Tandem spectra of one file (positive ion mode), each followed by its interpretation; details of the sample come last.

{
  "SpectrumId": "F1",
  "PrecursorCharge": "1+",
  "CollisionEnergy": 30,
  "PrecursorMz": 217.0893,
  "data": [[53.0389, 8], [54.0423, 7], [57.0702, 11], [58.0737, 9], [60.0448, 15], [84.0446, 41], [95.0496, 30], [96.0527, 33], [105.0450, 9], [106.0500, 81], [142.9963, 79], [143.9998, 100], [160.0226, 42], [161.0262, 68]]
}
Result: Probably not a sample metabolite as such: magnesium adduct ion, MgC4H16N3O4Na+. Confidence 0.55. Retention time: 9.5 min.

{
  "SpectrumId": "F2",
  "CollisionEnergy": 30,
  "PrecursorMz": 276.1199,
  "data": [[84.0446, 100, "C4H6NO+"], [102.0553, 10, "C4H8NO2+"], [129.0661, 23, "C5H9N2O2+"], [130.0503, 48, "C5H8NO3+"], [147.0768, 20, "C5H11N2O3+"], [195.0768, 11, "C9H11N2O3+ (CH7NO3 lost)"], [223.0717, 19, "C10H11N2O4+ (2 H2O + NH3 lost)"], [240.0983, 15, "C10H14N3O4+ (2 H2O lost)"], [241.0817, 55, "C10H13N2O5+ (H2O + NH3 lost)"], [242.0863, 11], [258.1098, 34, "C10H16N3O5+ (H2O lost)"], [258.1328, 14], [259.1128, 10], [276.1189, 15, "C10H18N3O6+ precursor"]]
}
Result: [M+H]+ of C10H17N3O6; a weak lead is gamma-Glutamylglutamine, NC(=O)CCC(NC(=O)CCC(N)C(=O)O)C(=O)O or something close to it. Likely class: Carboxylic acids and derivatives. Confidence 0.56. Retention time: 9.5 min.
Possible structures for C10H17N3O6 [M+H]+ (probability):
  Gln-Glu, NC(=O)CCC(N)C(=O)NC(CCC(=O)O)C(=O)O: 0.07
  Glu-Gln, NC(=O)CCC(NC(=O)C(N)CCC(=O)O)C(=O)O: 0.07
  gamma-Glutamylglutamine, NC(=O)CCC(NC(=O)CCC(N)C(=O)O)C(=O)O: 0.06
  not listed: 0.80

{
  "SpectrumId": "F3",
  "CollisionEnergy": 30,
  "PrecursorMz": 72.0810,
  "data": [[55.0547, 8, "C4H7+ (NH3 lost)"], [57.0576, 2], [72.0810, 100, "C4H10N+ precursor"]]
}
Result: Ion formula C4H10N+; adduct and structure open. Possibly formed in the source. Confidence 1.00. Retention time: 9.5 min.

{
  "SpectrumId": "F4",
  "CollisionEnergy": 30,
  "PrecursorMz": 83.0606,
  "data": [[55.0546, 1], [56.0500, 3, "C3H6N+ (HCN lost)"], [83.0606, 100, "C4H7N2+ precursor"]]
}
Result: C4H7N2+; most likely C4H6N2 as [M+H]+. No structure assigned. A better scan would help confirm this. Confidence 0.86. Retention time: 9.5 min.
Possible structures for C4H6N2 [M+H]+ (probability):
  Fomepizole, Cc1cn[nH]c1: 0.31
  4-methylimidazole, Cc1cnc[nH]1: 0.05
  N-methylpyrazole, Cn1cccn1: 0.03
  5-methyl-1H-pyrazole, Cc1ccn[nH]1: 0.03
  1-Methylimidazole, Cn1ccnc1: 0.03
  not listed: 0.55

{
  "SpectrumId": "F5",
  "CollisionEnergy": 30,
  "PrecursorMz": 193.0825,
  "data": [[60.0447, 100, "C2H6NO+"], [106.0501, 43, "C3H8NO3+ (C3H5NO2 lost)"], [175.0720, 13, "C6H11N2O4+ (H2O lost)"], [193.0825, 10, "C6H13N2O5+ precursor"]]
}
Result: [M+H]+ of C6H12N2O5; a weak lead is H-ser-ser-oh, NC(CO)C(=O)NC(CO)C(=O)O or something close to it. Likely class: Carboxylic acids and derivatives. Confidence 0.66. Retention time: 9.5 min.
Possible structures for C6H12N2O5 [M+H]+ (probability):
  H-ser-ser-oh, NC(CO)C(=O)NC(CO)C(=O)O: 0.66
  not listed: 0.34

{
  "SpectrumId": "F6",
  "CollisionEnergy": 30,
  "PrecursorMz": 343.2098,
  "data": [[60.0560, 4], [70.0654, 30, "C4H8N+"], [112.0872, 15, "C5H10N3+"], [157.1088, 15, "C6H13N4O+"], [187.1083, 27, "C8H15N2O3+"], [195.1131, 4, "C10H15N2O2+"], [237.1357, 4, "C11H17N4O2+"], [254.1617, 15, "C11H20N5O2+ (C3H7NO2 lost)"], [255.1456, 4, "C11H19N4O3+ (C3H8N2O lost)"], [272.1723, 5, "C11H22N5O3+ (C3H5NO lost)"], [284.1612, 7, "C13H22N3O4+ (CH5N3 lost)"], [325.1993, 8, "C14H25N6O3+ (H2O lost)"], [326.1834, 13, "C14H24N5O4+ (NH3 lost)"], [343.2097, 100, "C14H27N6O4+ precursor"]]
}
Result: [M+H]+ of C14H26N6O4; a weak lead is Arg-Pro-Ala, CC(NC(=O)C1CCCN1C(=O)C(N)CCCN=C(N)N)C(=O)O or something close to it. Confidence 0.51. Retention time: 9.5 min.
Possible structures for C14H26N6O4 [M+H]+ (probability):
  Arg-Pro-Ala, CC(NC(=O)C1CCCN1C(=O)C(N)CCCN=C(N)N)C(=O)O: 0.35
  not listed: 0.65

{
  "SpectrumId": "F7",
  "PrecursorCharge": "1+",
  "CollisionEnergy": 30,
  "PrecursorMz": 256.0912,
  "data": [[123.0531, 9, "C4H8N2NaO+"], [128.0320, 6, "C3H7NNaO3+"], [151.0484, 5, "C5H8N2NaO2+"], [152.0321, 3, "C5H7NNaO3+"], [169.0588, 9, "C5H10N2NaO3+ (C3H5NO2 lost)"], [211.0700, 2, "C7H12N2NaO4+ (CH3NO lost)"], [222.0382, 6], [239.0645, 8, "C8H12N2NaO5+ (NH3 lost)"], [256.0912, 100, "C8H15N3NaO5+ precursor"]]
}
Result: [M+Na]+ of C8H15N3O5; a weak lead is Ser-Gln, NC(=O)CCC(NC(=O)C(N)CO)C(=O)O or something close to it. Likely class: Carboxylic acids and derivatives. Confidence 0.51. Retention time: 9.5 min.
Possible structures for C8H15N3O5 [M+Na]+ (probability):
  Ser-Gln, NC(=O)CCC(NC(=O)C(N)CO)C(=O)O: 0.42
  Glutaminyl-serine, NC(=O)CCC(N)C(=O)NC(CO)C(=O)O: 0.04
  not listed: 0.54

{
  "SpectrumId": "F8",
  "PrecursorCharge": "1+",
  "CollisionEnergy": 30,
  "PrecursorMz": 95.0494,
  "data": [[53.0390, 9, "C4H5+ (C2H2O lost)"], [67.0547, 4, "C5H7+ (CO lost)"], [95.0495, 100, "C6H7O+ precursor"]]
}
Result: Tentatively Phenol, Oc1ccccc1 (C6H6O, [M+H]+). Confidence 0.70. Retention time: 9.5 min.
Possible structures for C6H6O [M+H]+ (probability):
  Phenol, Oc1ccccc1: 0.70
  bicyclo[2.2.0]hex-5-en-2-one, O=C1CC2C=CC12: 0.04
  not listed: 0.26

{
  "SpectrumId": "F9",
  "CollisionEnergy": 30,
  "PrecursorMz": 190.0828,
  "data": [[75.0556, 10, "C2H7N2O+"], [87.0555, 19, "C3H7N2O+"], [127.0506, 20, "C5H7N2O2+ (CH5NO2 lost)"], [133.0611, 100, "C4H9N2O3+ (C2H3NO lost)"], [145.0612, 11, "C5H9N2O3+ (CH3NO lost)"], [155.0459, 4, "C6H7N2O3+ (H2O + NH3 lost)"], [173.0563, 94, "C6H9N2O4+ (NH3 lost)"]]
}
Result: [M+H]+ of C6H11N3O4; a weak lead is Glycyl-asparagine, NCC(=O)NC(CC(N)=O)C(=O)O or something close to it. Confidence 0.67. Retention time: 9.5 min.
Possible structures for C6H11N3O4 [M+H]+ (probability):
  Glycyl-asparagine, NCC(=O)NC(CC(N)=O)C(=O)O: 0.67
  not listed: 0.33

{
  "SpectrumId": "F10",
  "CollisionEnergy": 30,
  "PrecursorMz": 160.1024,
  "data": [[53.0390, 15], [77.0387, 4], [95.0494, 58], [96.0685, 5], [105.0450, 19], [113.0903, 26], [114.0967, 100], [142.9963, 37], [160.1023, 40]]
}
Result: Losses from the precursor: CH2O2 to 114.0967. No formula scored well. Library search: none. Retention time: 9.5 min.

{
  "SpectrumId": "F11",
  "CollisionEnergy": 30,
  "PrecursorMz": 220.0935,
  "data": [[87.0556, 100, "C3H7N2O+"], [88.0395, 18, "C3H6NO2+"], [106.0502, 44, "C3H8NO3+"], [115.0506, 14, "C4H7N2O2+"], [116.0347, 14, "C4H6NO3+"], [140.0346, 71, "C6H6NO3+ (CH8N2O2 lost)"], [143.0455, 15, "C5H7N2O3+ (C2H7NO2 lost)"], [145.0612, 25, "C5H9N2O3+ (C2H5NO2 lost)"], [161.0563, 41, "C5H9N2O4+ (C2H5NO lost)"], [185.0563, 16, "C7H9N2O4+ (H2O + NH3 lost)"], [186.0401, 56], [202.0830, 30, "C7H12N3O4+ (H2O lost)"], [203.0668, 48, "C7H11N2O5+ (NH3 lost)"], [220.0936, 10, "C7H14N3O5+ precursor"]]
}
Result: [M+H]+ of C7H13N3O5; a weak lead is Asparaginyl-Serine, NC(=O)CC(N)C(=O)NC(CO)C(=O)O or something close to it. Confidence 0.69. Retention time: 9.6 min.
Possible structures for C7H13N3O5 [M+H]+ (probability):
  Asparaginyl-Serine, NC(=O)CC(N)C(=O)NC(CO)C(=O)O: 0.69
  not listed: 0.31

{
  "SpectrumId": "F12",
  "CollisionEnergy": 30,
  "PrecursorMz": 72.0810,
  "data": [[55.0546, 8, "C4H7+ (NH3 lost)"], [57.0577, 2], [72.0810, 100, "C4H10N+ precursor"]]
}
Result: Ion formula C4H10N+; adduct and structure open. Confidence 1.00. Retention time: 9.6 min.

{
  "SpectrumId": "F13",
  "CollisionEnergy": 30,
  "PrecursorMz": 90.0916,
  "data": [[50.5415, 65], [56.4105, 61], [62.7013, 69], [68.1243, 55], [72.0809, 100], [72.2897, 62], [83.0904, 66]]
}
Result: C4H12NO+; most likely C4H11NO as [M+H]+. No structure assigned. Much of the strong signal is not assigned to this ion. Retention time: 9.6 min.

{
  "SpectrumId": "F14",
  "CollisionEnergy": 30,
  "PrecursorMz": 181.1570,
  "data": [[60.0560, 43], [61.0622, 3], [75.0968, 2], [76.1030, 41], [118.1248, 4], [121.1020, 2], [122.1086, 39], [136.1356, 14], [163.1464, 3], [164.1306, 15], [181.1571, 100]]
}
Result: Losses from the precursor: NH3 to 164.1306, CH3NO to 136.1356. No formula scored well. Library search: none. Retention time: 9.6 min.

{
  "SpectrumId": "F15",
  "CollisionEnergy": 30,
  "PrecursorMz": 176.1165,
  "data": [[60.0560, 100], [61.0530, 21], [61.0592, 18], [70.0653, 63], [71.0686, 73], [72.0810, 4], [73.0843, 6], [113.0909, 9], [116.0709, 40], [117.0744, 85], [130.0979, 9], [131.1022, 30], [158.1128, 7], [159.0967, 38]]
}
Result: Fragments with one fitting formula: 130.0979 C5H12N3O+, 116.0709 C5H10NO2+, 70.0653 C4H8N+. Possible markers: 70.0653 (proline immonium). No formula scored well. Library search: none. The spectrum may be mixed. Retention time: 9.6 min.

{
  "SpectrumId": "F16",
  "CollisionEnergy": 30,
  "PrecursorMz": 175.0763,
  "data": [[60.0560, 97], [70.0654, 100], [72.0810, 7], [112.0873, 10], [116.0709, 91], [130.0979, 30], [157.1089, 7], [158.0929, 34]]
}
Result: Fragments with one fitting formula: 130.0979 C5H12N3O+, 112.0873 C5H10N3+, 72.0810 C4H10N+, 70.0654 C4H8N+. Possible markers: 70.0654 (proline immonium). No formula scored well. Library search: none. The spectrum may be mixed. Retention time: 9.6 min.

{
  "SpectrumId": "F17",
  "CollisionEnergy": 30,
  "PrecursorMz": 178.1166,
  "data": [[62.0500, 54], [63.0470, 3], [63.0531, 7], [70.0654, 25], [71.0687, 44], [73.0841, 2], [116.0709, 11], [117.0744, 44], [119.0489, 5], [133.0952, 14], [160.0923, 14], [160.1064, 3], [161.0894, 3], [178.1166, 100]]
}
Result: Losses from the precursor: CH3NO to 133.0952. No formula scored well. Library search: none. Retention time: 9.6 min.

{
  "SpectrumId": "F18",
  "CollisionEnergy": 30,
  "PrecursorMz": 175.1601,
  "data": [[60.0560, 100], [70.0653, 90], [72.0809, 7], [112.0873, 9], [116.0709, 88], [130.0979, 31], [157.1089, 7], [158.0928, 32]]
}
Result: No formula scored well. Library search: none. The spectrum may be mixed. Retention time: 9.6 min.

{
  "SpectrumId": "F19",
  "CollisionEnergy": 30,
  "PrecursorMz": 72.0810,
  "data": [[55.0547, 9, "C4H7+ (NH3 lost)"], [57.0577, 3], [72.0810, 100, "C4H10N+ precursor"]]
}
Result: Ion formula C4H10N+; adduct and structure open. Confidence 1.00. Retention time: 9.6 min.

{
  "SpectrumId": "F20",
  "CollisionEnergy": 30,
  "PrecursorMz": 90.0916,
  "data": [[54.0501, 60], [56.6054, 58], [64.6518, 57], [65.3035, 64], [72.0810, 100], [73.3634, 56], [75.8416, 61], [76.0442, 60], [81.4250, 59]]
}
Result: C4H12NO+; most likely C4H11NO as [M+H]+. No structure assigned. Much of the strong signal is not assigned to this ion. Retention time: 9.6 min.

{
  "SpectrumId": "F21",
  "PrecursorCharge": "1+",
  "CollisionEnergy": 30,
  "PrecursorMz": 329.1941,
  "data": [[60.0560, 4], [70.0654, 18, "C4H8N+"], [114.1029, 4, "C5H12N3+"], [116.0709, 5, "C5H10NO2+"], [127.0869, 15, "C6H11N2O+"], [152.0822, 3, "C7H10N3O+"], [155.0815, 7, "C7H11N2O2+"], [158.0926, 6, "C6H12N3O2+"], [175.1195, 30, "C6H15N4O2+"], [215.1139, 5, "C8H15N4O3+"], [255.1464, 5, "C11H19N4O3+ (C2H6N2O lost)"], [293.1721, 3, "C13H21N6O2+ (2 H2O lost)"], [312.1674, 9, "C13H22N5O4+ (NH3 lost)"], [329.1941, 100, "C13H25N6O4+ precursor"]]
}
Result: Likely H-Gly-Pro-Arg-OH, NCC(=O)N1CCCC1C(=O)NC(CCCN=C(N)N)C(=O)O or a close isomer (C13H24N6O4, [M+H]+). Likely class: Polypeptides. Confidence 0.74. Retention time: 9.6 min.
Possible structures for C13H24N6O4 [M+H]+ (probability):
  H-Gly-Pro-Arg-OH, NCC(=O)N1CCCC1C(=O)NC(CCCN=C(N)N)C(=O)O: 0.74
  not listed: 0.26

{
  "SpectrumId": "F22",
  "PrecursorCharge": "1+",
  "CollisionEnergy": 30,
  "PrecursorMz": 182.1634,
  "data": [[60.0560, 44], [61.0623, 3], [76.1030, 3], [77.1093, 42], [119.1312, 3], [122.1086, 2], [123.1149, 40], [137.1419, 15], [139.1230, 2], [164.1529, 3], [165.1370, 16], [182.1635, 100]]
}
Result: Losses from the precursor: NH3 to 165.1370, CH3NO to 137.1419. No formula scored well. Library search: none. Retention time: 9.6 min.

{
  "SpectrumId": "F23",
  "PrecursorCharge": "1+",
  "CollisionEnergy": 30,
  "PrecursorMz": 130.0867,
  "data": [[84.0810, 100, "C5H10N+ (CH2O2 lost)"], [130.0867, 35, "C6H12NO2+ precursor"]]
}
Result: C6H12NO2+; most likely C6H11NO2 as [M+H]+. No structure assigned. Likely class: Carboxylic acids and derivatives. Confidence 0.77. Retention time: 9.7 min.

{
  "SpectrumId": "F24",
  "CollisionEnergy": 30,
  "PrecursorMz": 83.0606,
  "data": [[55.0546, 1], [56.0499, 3, "C3H6N+ (HCN lost)"], [83.0606, 100, "C4H7N2+ precursor"]]
}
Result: C4H7N2+; most likely C4H6N2 as [M+H]+. No structure assigned. Likely class: Azoles. A better scan would help confirm this. Confidence 0.90. Retention time: 9.7 min.
Possible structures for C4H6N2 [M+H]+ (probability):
  Fomepizole, Cc1cn[nH]c1: 0.47
  4-methylimidazole, Cc1cnc[nH]1: 0.05
  N-methylpyrazole, Cn1cccn1: 0.03
  not listed: 0.45

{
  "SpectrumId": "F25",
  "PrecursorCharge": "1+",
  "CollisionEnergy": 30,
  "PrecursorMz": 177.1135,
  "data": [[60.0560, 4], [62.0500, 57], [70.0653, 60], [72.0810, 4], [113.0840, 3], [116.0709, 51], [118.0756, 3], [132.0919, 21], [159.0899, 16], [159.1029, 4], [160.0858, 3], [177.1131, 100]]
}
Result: Losses from the precursor: CH3NO to 132.0919. Fragments with one fitting formula: 70.0653 C4H8N+. Possible markers: 70.0653 (proline immonium). No formula scored well. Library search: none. Retention time: 9.7 min.

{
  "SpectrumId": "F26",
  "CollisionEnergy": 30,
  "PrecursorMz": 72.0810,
  "data": [[55.0546, 9, "C4H7+ (NH3 lost)"], [57.0576, 2], [72.0810, 100, "C4H10N+ precursor"]]
}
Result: Ion formula C4H10N+; adduct and structure open. Confidence 1.00. Retention time: 9.7 min.

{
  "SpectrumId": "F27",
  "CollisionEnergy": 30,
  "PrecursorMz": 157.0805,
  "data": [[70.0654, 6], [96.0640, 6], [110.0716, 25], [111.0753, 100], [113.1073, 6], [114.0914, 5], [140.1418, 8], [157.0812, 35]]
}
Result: Ion formula C6H10N3O2+; adduct and structure open. The selected precursor is its M+1 isotope peak. Retention time: 9.7 min.

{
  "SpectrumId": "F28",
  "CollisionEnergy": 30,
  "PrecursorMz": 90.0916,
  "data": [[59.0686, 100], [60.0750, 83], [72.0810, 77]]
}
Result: Tentative composition C4H12NO+. Retention time: 9.7 min.

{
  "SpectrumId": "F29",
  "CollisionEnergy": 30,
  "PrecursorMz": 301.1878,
  "data": [[70.0653, 29, "C4H8N+"], [84.0810, 18, "C5H10N+"], [127.0869, 51, "C6H11N2O+"], [129.1027, 11, "C6H13N2O+"], [130.0867, 9, "C6H12NO2+"], [147.1133, 12, "C6H15N2O2+"], [155.0820, 27, "C7H11N2O2+"], [173.0923, 6, "C7H13N2O3+"], [226.1551, 4, "C11H20N3O2+ (C2H5NO2 lost)"], [244.1660, 13, "C11H22N3O3+ (C2H3NO lost)"], [301.1878, 100, "C13H25N4O4+ precursor"]]
}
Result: [M+H]+ of C13H24N4O4; a weak lead is glycylprolyllysine, NCCCCC(NC(=O)C1CCCN1C(=O)CN)C(=O)O or something close to it. Likely class: Polypeptides. Confidence 0.54. Retention time: 9.7 min.
Possible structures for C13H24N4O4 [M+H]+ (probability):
  glycylprolyllysine, NCCCCC(NC(=O)C1CCCN1C(=O)CN)C(=O)O: 0.54
  not listed: 0.46

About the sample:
Acquired on: Thermo Q Exactive Plus Orbitrap
This injection: method: HILIC, positive mode; run type: pooled QC; material: Jejunum
Dataset: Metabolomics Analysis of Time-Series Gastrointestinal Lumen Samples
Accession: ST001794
